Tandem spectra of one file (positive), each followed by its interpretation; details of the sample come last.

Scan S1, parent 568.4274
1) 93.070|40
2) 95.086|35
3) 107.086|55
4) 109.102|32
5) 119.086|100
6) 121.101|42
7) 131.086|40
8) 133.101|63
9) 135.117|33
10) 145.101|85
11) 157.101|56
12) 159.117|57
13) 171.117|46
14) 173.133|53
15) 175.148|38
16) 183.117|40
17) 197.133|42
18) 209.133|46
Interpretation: Low-mass fragments fit 119.086 C9H11+, 109.102 C8H13+, 107.086 C8H11+, 95.086 C7H11+, 93.070 C7H9+. No formula scored well. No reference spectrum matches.

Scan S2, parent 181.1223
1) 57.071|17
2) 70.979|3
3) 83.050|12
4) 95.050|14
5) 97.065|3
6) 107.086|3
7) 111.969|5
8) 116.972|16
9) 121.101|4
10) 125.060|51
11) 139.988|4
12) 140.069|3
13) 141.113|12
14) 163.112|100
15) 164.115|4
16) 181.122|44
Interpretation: Tentative composition C11H17O2+. This spectrum alone may not be enough to confirm it.
Fragment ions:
  57.071 C4H9+
  83.050 C5H7O+ (C6H10O lost)
  95.050 C6H7O+ (C5H10O lost)
  125.060 C7H9O2+ (C4H8 lost)
  163.112 C11H15O+ (H2O lost)
  181.122 precursor
Structure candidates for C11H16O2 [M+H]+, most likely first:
  3-methyl-1-(7-oxabicyclo[2.2.1]heptan-2-yl)but-2-en-1-one, CC(C)=CC(=O)C1CC2CCC1O2, p=7%
  2,2-dimethyl-5,6,7,8-tetrahydro-3H-chromen-4-one, CC1(C)CC(=O)C2=C(CCCC2)O1, p=4%
  other, p=89%

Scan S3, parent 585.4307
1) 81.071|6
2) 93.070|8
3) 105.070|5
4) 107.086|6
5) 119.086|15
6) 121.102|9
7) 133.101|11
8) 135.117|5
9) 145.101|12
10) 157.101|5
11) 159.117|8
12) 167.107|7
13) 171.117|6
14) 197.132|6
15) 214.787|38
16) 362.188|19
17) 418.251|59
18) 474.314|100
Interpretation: Tentative composition C40H57O3+.

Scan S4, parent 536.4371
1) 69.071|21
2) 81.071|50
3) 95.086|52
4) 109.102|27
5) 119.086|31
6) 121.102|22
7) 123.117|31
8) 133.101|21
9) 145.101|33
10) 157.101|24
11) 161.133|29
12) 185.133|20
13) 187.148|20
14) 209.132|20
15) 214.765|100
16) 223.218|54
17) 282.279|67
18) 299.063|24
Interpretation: Low-mass fragments fit 119.086 C9H11+, 109.102 C8H13+, 95.086 C7H11+, 81.071 C6H9+, 69.071 C5H9+. No formula scored well. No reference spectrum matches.

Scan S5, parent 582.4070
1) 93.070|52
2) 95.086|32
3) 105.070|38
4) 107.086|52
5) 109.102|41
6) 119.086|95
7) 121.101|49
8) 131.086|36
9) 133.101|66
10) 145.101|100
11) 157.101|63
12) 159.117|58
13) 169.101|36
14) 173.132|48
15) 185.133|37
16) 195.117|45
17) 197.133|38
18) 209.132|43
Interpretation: Low-mass fragments fit 119.086 C9H11+, 109.102 C8H13+, 107.086 C8H11+, 105.070 C8H9+, 95.086 C7H11+, 93.070 C7H9+. No formula scored well. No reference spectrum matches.

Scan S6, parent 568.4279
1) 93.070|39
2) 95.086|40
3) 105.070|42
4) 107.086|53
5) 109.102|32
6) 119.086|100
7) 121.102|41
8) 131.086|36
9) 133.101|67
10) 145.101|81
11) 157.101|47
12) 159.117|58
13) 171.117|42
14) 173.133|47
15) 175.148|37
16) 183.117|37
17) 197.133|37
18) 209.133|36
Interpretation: Low-mass fragments fit 131.086 C10H11+, 119.086 C9H11+, 109.102 C8H13+, 107.086 C8H11+, 105.070 C8H9+, 95.086 C7H11+, 93.070 C7H9+. No formula scored well. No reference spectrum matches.

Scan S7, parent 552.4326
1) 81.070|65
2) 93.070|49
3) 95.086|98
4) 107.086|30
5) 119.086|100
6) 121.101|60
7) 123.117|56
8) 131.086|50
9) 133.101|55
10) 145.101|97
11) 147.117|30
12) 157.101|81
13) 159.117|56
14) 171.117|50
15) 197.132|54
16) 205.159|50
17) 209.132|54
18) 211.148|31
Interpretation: Low-mass fragments fit 119.086 C9H11+, 107.086 C8H11+, 95.086 C7H11+, 93.070 C7H9+, 81.070 C6H9+. No formula scored well. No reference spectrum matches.

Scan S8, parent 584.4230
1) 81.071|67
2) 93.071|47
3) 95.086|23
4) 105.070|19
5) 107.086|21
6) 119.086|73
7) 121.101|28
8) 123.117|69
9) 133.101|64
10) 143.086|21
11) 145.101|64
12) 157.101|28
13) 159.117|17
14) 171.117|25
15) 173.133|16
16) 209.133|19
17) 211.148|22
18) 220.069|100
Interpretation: Low-mass fragments fit 119.086 C9H11+, 107.086 C8H11+, 105.070 C8H9+, 95.086 C7H11+, 93.071 C7H9+, 81.071 C6H9+. No formula scored well. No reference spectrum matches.

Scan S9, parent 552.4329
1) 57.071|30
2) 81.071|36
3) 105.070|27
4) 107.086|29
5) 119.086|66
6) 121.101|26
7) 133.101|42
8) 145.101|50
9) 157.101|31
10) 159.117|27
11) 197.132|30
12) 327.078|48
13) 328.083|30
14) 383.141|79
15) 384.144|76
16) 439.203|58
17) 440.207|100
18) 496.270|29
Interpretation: Low-mass fragments fit 119.086 C9H11+, 107.086 C8H11+, 105.070 C8H9+, 81.071 C6H9+. No formula scored well. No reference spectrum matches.

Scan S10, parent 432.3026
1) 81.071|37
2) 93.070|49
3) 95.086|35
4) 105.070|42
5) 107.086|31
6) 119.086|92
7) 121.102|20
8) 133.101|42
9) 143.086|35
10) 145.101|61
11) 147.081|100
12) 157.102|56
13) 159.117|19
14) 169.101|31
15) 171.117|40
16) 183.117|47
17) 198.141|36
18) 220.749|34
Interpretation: Low-mass fragments fit 133.101 C10H13+, 119.086 C9H11+, 107.086 C8H11+, 105.070 C8H9+, 95.086 C7H11+, 93.070 C7H9+, 81.071 C6H9+. No formula scored well. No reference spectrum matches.

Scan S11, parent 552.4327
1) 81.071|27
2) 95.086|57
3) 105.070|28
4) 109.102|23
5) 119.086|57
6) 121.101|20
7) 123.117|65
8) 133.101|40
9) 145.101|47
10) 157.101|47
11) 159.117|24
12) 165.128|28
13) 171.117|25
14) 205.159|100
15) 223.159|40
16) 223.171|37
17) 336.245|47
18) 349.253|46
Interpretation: Low-mass fragments fit 159.117 C12H15+, 119.086 C9H11+, 109.102 C8H13+, 105.070 C8H9+, 95.086 C7H11+, 81.071 C6H9+. No formula scored well. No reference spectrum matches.
